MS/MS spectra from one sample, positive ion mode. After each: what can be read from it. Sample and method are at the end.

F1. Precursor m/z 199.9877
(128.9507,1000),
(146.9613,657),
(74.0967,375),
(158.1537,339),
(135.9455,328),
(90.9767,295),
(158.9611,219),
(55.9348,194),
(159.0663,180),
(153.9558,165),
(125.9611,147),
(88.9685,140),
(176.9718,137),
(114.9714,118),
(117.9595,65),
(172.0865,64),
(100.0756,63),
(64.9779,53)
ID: Reads as inorganic or metal-containing ion. Estimated probability 0.80. Elutes at 6.9 min.

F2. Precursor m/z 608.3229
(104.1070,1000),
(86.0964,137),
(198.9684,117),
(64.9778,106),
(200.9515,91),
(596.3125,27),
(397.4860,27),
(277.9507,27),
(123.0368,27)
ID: Small ions: 104.1070 C5H14NO+, 86.0964 C5H12N+. Often a marker: 104.1070 (choline); isomers are possible. No formula scored well. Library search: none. Elutes at 6.9 min.

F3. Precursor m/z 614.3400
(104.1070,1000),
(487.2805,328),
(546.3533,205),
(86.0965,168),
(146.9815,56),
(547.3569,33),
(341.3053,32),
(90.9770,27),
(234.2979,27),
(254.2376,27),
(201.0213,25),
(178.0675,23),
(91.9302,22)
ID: Small ions: 104.1070 C5H14NO+, 86.0965 C5H12N+. Often a marker: 104.1070 (choline), 86.0965 (leucine or isoleucine immonium); isomers are possible. No formula scored well. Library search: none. Elutes at 6.9 min.
